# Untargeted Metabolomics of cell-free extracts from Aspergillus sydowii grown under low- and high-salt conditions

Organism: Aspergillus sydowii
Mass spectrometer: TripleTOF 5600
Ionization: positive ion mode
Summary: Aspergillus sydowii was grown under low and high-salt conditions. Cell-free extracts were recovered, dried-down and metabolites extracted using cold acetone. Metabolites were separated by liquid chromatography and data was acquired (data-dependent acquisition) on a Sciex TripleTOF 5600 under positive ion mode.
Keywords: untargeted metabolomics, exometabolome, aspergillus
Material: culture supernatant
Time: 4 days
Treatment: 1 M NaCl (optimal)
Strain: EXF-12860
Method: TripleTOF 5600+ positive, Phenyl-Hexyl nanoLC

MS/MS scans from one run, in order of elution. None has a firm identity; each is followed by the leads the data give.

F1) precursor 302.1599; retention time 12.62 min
165.073:1.000 285.135:0.789[C14H21O6+] 129.055:0.777[C6H9O3+] 121.065:0.557[C8H9O+] 147.067:0.371[C6H11O4+] 202.107:0.367[C9H16NO4+] 245.970:0.330 123.118:0.265[C9H15+] 284.074:0.193 162.077:0.170[C6H12NO4+] 284.184:0.161 204.941:0.137 203.105:0.136[C13H15O2+] 263.986:0.124 243.137:0.119 193.138:0.106 81.075:0.103 285.183:0.097 102.091:0.097 261.113:0.093 256.149:0.092 227.144:0.086
Result: Composition C14H24NO6+; not identified further. This scan alone may not settle the call. Estimated probability 0.96.

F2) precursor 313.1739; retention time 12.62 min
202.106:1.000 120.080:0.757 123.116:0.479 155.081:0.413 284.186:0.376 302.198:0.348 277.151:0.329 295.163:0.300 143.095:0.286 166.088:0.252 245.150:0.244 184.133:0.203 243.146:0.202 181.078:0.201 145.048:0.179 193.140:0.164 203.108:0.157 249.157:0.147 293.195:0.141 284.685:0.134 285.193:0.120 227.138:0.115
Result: Precursor loses H2O to 295.163, 2 H2O to 277.151, CH2O2 + H2O to 249.157, C5H7NO3 to 184.133. Tentative formulas, best first: C15H25N2O5+ (68% of fragment height).

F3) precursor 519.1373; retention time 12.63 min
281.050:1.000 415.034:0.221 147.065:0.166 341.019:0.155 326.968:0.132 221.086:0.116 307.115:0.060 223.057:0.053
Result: Reads as siloxane background ion. Estimated probability 0.95.

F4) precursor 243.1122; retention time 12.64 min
215.116:1.000[C13H15N2O+] 187.124:0.213[C12H15N2+] 120.080:0.193[C8H10N+] 202.108:0.158 225.150:0.061 130.089:0.054 143.092:0.050 68.051:0.047[C4H6N+] 158.101:0.046
Result: Best ion formula, uncertain: C14H15N2O2+. Estimated probability 0.68.

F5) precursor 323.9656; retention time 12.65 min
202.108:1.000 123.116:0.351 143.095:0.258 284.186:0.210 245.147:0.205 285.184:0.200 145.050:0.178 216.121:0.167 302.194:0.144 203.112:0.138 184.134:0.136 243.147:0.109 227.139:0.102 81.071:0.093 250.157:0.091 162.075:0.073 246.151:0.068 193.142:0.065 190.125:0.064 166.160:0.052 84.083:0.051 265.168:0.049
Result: Fragments with one fitting formula: 81.071 C6H9+.

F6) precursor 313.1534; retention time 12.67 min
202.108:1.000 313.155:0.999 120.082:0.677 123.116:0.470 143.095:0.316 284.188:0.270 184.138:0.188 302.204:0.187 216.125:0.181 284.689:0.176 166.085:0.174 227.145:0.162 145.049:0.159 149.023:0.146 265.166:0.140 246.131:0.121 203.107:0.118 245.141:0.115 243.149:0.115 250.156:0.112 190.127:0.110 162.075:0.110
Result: Composition C18H21N2O3+; not identified further.

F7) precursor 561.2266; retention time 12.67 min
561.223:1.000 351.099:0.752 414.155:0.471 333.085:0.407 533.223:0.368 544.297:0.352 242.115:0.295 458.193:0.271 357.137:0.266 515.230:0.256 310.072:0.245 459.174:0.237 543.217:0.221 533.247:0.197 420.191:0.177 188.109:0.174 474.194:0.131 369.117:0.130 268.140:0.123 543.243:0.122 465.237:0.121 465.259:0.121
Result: Precursor loses H2O to 543.217. Tentative formulas, best first: C28H37N2O8S+ (86% of fragment height).

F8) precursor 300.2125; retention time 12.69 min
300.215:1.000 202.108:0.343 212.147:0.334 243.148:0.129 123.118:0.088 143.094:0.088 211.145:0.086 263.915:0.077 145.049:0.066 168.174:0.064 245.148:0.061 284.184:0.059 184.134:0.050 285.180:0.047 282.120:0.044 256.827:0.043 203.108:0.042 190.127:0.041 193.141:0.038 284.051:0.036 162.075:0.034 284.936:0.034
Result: Fragments with one fitting formula: 168.174 C11H22N+, 123.118 C9H15+.

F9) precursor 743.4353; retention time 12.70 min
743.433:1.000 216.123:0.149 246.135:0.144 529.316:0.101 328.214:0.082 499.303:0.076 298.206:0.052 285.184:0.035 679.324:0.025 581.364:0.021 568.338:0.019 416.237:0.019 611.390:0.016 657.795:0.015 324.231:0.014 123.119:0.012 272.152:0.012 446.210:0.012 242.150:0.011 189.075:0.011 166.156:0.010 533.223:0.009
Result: Precursor loses C5H8O4 to 611.390. Fragments with one fitting formula: 123.119 C9H15+.

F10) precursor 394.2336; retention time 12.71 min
261.158:1.000[C15H21N2O2+] 142.086:0.359[C7H12NO2+] 202.103:0.227 312.074:0.226 114.094:0.201 247.171:0.185[C16H23O2+] 233.166:0.137[C14H21N2O+] 142.094:0.114 86.101:0.080 123.118:0.078[C9H15+] 143.100:0.069 285.187:0.065[C19H25O2+] 317.884:0.063 334.736:0.053 182.190:0.052[C12H24N+] 295.105:0.049 353.071:0.048 353.094:0.048 324.223:0.046 263.097:0.041
Result: Best ion formula, uncertain: C20H32N3O5+. Estimated probability 0.59.

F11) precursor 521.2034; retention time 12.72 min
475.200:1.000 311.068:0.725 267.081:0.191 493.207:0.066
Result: Precursor loses CH2O2 to 475.200. Tentative formulas, best first: C27H29N4O7+ (90% of fragment height).

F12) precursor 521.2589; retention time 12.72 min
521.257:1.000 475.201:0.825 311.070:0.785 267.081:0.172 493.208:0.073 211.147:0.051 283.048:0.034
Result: Best ion formula, uncertain: C22H42NaO12+. Another ion of the same compound would help confirm this. Much of the strong signal is not assigned to this ion.

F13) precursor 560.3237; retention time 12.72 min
543.306:1.000[C24H47O13+] 133.085:0.215[C6H13O3+] 305.165:0.164 155.070:0.110[C8H11O3+] 177.114:0.100[C8H17O4+] 89.060:0.074[C4H9O2+] 243.126:0.062 499.265:0.059 543.343:0.059 349.181:0.049 261.139:0.048 331.171:0.044 99.047:0.041 393.215:0.040
Result: Best ion formula, uncertain: C24H50NO13+. Estimated probability 0.54.

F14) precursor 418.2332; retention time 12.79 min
211.144:1.000[C11H19N2O2+] 208.096:0.409[C11H14NO3+] 166.085:0.366 162.089:0.300 120.080:0.153[C8H10N+] 190.084:0.095 202.104:0.081
Result: Likely formula C22H31N3O5 ([M+H]+, ion C22H32N3O5+). Estimated probability 0.84.

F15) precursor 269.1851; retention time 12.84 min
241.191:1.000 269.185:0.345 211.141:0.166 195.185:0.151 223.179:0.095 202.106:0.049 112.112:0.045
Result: Precursor loses CO to 241.191, C2H2O3 to 195.185. Tentative formulas, best first: C14H25N2O3+ (52% of fragment height). If right, neutral C14H24N2O3, [M+H]+. Assuming C14H25N2O3+: assigned ions: 241.191 C13H25N2O2+, 223.179 C13H23N2O+, 195.185 C12H23N2+, 112.112 C7H14N+.

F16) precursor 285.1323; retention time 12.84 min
267.113:1.000 202.106:0.576 165.076:0.446[C6H13O5+] 129.054:0.440[C6H9O3+] 147.065:0.354[C6H11O4+] 121.065:0.243[C8H9O+] 69.035:0.169[C4H5O+] 123.116:0.159[C9H15+] 143.094:0.157 111.045:0.113[C6H7O2+] 216.125:0.102 243.146:0.093 145.050:0.088[C6H9O4+] 184.133:0.079 116.070:0.072 179.125:0.066 274.163:0.059 228.119:0.056 223.088:0.054 249.105:0.052 227.135:0.051 279.175:0.049
Result: Likely formula C14H20O6 ([M+H]+, ion C14H21O6+). This scan alone may not settle the call. Estimated probability 0.91.

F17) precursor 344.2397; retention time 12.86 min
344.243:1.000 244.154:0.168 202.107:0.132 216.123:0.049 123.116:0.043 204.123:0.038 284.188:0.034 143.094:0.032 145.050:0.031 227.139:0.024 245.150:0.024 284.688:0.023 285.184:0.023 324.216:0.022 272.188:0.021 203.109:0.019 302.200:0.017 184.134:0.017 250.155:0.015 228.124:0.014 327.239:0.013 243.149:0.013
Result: Tentative formulas, best first: C18H34NO5+ (76% of fragment height).

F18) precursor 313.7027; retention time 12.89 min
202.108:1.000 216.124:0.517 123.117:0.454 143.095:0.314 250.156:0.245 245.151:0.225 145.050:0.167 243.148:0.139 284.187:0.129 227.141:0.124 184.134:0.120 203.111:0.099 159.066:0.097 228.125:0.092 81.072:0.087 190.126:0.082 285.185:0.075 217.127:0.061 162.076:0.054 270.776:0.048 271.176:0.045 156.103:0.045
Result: Fragments with one fitting formula: 81.072 C6H9+.

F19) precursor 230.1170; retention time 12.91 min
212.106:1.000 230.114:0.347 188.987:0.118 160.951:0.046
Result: Precursor loses H2O to 212.106. Tentative formulas, best first: C14H16NO2+ (50% of fragment height). If right, neutral C14H15NO2, [M+H]+.

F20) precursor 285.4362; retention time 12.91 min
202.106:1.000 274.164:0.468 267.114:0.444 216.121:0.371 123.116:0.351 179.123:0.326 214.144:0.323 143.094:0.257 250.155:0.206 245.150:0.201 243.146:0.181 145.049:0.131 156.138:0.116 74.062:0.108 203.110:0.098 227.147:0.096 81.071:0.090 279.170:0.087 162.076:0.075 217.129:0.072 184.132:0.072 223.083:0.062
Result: Fragments with one fitting formula: 81.071 C6H9+, 74.062 C3H8NO+.

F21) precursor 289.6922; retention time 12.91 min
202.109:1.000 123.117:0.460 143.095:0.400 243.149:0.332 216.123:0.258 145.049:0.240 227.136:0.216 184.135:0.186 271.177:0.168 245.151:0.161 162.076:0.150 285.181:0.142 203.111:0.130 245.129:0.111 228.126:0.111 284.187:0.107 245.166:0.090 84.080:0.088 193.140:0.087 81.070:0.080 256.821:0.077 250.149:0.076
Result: Fragments with one fitting formula: 84.080 C5H10N+.

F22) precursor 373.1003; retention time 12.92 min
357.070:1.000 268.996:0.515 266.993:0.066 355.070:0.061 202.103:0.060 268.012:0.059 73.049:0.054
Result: Tentative formulas, best first: C14H21N4O4S2+ (69% of fragment height).
